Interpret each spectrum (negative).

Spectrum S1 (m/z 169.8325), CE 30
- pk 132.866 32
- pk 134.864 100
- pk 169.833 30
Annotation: Likely inorganic or metal-containing ion. This scan alone may not settle the call. Retention 167 s.

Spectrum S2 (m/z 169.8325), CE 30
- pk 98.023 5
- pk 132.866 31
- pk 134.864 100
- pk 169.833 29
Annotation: Likely inorganic or metal-containing ion. This scan alone may not settle the call. Retention 164 s.

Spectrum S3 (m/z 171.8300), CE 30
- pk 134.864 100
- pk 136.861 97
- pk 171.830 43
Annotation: Likely inorganic or metal-containing ion. This scan alone may not settle the call. Retention 163 s.

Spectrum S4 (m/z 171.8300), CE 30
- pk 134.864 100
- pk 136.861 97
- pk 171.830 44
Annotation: Likely inorganic or metal-containing ion. This scan alone may not settle the call. Retention 168 s.

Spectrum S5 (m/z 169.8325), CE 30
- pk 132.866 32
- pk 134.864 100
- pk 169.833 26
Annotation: Likely inorganic or metal-containing ion. This scan alone may not settle the call. Retention 170 s.

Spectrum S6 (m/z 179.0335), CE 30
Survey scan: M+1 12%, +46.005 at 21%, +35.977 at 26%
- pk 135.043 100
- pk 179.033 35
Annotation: Precursor loses CO2 to 135.043. Likely formula C9H8O4 ([M-H]-, ion C9H7O4-). This scan alone may not settle the call. Retention 159 s.
Ranked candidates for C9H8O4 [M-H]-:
  Caffeic acid, O=C(O)C=Cc1ccc(O)c(O)c1 (31%)
  COC(=O)c1ccc(C(=O)O)cc1 (6%)
  2,3-Dihydroxycinnamic acid, O=C(O)C=Cc1cccc(O)c1O (6%)
  not listed (57%)

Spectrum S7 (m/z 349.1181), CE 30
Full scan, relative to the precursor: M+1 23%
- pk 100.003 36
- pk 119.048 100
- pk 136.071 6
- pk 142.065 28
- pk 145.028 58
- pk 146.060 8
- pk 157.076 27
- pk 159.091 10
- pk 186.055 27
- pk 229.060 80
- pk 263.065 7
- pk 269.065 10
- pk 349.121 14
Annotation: Main product ions: 229.060 C12H9N2O3-, 145.028 C9H5O2-, 119.048 C8H7O-. [M-H]- of C20H18N2O4, probably O=C(C=Cc1ccc(O)cc1)NC(Cc1c[nH]c2ccccc12)C(=O)O. Class: Carboxylic acids and derivatives. Retention 163 s.
Ranked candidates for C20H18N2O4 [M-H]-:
  O=C(C=Cc1ccc(O)cc1)NC(Cc1c[nH]c2ccccc12)C(=O)O (74%)
  not listed (26%)

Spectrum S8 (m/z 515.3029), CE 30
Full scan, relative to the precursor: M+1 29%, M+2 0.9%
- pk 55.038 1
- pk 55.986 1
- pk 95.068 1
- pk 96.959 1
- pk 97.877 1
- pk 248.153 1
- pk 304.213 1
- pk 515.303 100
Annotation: Composition C27H47O7S-; not identified further. This scan alone may not settle the call. Retention 166 s.

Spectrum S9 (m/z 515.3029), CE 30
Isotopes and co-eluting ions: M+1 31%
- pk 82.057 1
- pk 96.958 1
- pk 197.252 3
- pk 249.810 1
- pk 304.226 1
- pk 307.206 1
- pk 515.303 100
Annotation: Composition C27H47O7S-; not identified further. This scan alone may not settle the call. Retention 163 s.

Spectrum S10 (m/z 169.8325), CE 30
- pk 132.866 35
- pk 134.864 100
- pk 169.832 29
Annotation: Likely inorganic or metal-containing ion. This scan alone may not settle the call. Retention 158 s.

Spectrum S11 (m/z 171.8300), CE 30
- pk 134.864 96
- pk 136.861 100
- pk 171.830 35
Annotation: Likely inorganic or metal-containing ion. This scan alone may not settle the call. Retention 171 s.

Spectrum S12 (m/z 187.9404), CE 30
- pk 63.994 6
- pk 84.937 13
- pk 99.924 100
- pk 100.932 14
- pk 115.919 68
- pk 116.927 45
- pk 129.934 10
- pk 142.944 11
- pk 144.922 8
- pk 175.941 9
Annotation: Likely inorganic or metal-containing ion. Retention 158 s.

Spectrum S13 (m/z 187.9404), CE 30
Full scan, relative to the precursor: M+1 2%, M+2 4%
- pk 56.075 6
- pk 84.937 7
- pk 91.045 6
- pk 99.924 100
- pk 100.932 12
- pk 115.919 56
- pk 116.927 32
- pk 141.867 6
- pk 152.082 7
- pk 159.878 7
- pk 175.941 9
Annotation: Likely inorganic or metal-containing ion. Retention 171 s.

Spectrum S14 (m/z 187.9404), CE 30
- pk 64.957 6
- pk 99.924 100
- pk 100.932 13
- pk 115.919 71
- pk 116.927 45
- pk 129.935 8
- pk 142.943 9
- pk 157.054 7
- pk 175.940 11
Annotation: Likely inorganic or metal-containing ion. Retention 168 s.

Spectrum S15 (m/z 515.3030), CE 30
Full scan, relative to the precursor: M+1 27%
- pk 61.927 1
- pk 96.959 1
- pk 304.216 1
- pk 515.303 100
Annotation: Composition C27H47O7S-; not identified further. This scan alone may not settle the call. Retention 172 s.

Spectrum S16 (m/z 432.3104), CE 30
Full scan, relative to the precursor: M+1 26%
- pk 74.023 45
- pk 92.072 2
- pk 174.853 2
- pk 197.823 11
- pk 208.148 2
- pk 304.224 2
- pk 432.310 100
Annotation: Peaks explained: 304.224 C19H30NO2-, 74.023 C2H4NO2-. [M-H]- of C26H43NO4; probably Glycolithocholic acid, CC(CCC(=O)NCC(=O)O)C1CCC2C3CCC4CC(O)CCC4(C)C3CCC12C or a near isomer. Class: Steroids and steroid derivatives. Retention 157 s.
Ranked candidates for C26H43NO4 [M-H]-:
  Glycolithocholic acid, CC(CCC(=O)NCC(=O)O)C1CCC2C3CCC4CC(O)CCC4(C)C3CCC12C (36%)
  COC1CC2C(CCC3CCCCC32C)C2CCC(CCCC(=O)NCC(=O)O)C12C (5%)
  CC(CCC(=O)NCC(=O)O)C1CCC2C3C(O)CC4CCCCC4(C)C3CCC12C (in silico) (3%)
  CC(CC(O)C(=O)NCC(=O)O)C1CCC2C3CCC4CCCCC4(C)C3CCC12C (3%)
  not listed (53%)

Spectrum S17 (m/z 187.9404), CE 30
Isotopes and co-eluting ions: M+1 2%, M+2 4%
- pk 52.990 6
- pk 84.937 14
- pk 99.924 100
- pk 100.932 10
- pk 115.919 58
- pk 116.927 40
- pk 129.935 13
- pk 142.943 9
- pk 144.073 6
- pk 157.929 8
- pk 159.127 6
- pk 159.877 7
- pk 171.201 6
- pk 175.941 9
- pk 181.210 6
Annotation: Likely inorganic or metal-containing ion. Retention 161 s.

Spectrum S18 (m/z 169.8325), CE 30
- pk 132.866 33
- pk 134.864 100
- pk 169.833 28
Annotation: Likely inorganic or metal-containing ion. This scan alone may not settle the call. Retention 161 s.

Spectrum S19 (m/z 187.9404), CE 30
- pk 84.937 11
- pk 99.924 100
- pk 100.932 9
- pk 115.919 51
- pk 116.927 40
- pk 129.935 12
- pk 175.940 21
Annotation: Likely inorganic or metal-containing ion. Retention 165 s.

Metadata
Sample origin: Homo sapiens
Acquired on: Thermo Q Exactive Plus Orbitrap
Material: jejunum lumen supernatant
Method: HILIC, negative mode
Time: time point 4
This injection: factor: Time point 4
Dataset: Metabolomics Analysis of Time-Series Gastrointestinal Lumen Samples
